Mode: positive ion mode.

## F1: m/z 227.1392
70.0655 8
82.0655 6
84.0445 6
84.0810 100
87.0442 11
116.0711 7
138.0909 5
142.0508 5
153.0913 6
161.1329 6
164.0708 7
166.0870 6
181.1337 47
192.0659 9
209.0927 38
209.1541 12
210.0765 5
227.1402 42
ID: Likely formula C11H18N2O3 ([M+H]+, ion C11H19N2O3+). This scan alone may not settle the call. Retention time: 31 s.
Peak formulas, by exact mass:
227.1402 C11H19N2O3+ (precursor)
181.1337 C10H17N2O+ (loss of CH2O2)
166.0870 C9H12NO2+ (loss of C2H7NO)
164.0708 C9H10NO2+ (loss of C2H9NO)
153.0913 C9H13O2+ (loss of C2H6N2O)
142.0508 C6H8NO3+ (loss of C5H11N)
138.0909 C8H12NO+ (loss of C3H7NO2)
116.0711 C5H10NO2+
87.0442 C4H7O2+
84.0810 C5H10N+
84.0445 C4H6NO+
82.0655 C5H8N+
70.0655 C4H8N+

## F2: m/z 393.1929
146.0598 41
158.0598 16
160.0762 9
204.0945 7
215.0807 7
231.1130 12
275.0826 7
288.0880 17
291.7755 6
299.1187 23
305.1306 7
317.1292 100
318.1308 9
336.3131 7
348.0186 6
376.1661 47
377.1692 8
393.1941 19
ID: Mass differences fit NH3 to 376.1661. Formula candidates: C22H25N4O3+ (56% of fragment height). The first would be C22H24N4O3 as [M+H]+. Assuming C22H25N4O3+: peaks explained: 376.1661 C22H22N3O3+, 317.1292 C20H17N2O2+, 299.1187 C20H15N2O+, 275.0826 C17H11N2O2+, 231.1130 C13H15N2O2+, 215.0807 C12H11N2O2+, 160.0762 C10H10NO+, 158.0598 C10H8NO+, 146.0598 C9H8NO+. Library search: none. Retention time: 31 s.

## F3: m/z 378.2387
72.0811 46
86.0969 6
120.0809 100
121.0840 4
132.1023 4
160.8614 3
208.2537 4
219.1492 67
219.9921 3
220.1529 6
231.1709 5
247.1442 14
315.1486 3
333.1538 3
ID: [M+H]+ of C20H31N3O4; a weak lead is Phe-Leu-Val, CC(C)CC(NC(=O)C(N)Cc1ccccc1)C(=O)NC(C(=O)O)C(C)C or something close to it. Retention time: 305 s.
Peak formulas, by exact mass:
247.1442 C14H19N2O2+
231.1709 C11H23N2O3+
219.1492 C13H19N2O+
120.0809 C8H10N+
86.0969 C5H12N+
72.0811 C4H10N+

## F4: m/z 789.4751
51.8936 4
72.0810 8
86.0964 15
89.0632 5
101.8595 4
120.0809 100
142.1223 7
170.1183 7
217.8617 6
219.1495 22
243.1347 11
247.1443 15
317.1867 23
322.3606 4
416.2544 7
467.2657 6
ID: Small ions: 170.1183 C9H16NO2+, 142.1223 C8H16NO+, 120.0809 C8H10N+, 86.0964 C5H12N+, 72.0810 C4H10N+. Formula: undetermined. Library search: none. Retention time: 314 s.

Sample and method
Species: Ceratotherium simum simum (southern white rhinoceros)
Instrument: Q Exactive
Preparation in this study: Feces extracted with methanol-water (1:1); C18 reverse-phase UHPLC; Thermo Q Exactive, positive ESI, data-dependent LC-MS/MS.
Sample: setting: zoo; method: C18 reverse phase, positive ESI, Q Exactive; health: healthy; latitude and longitude as deposited: 32.88 N, 117.23 W; material: feces; sex: female; extract: methanol-water (1:1)
Data set: SD Zoo - Rhino fecal samples 2019
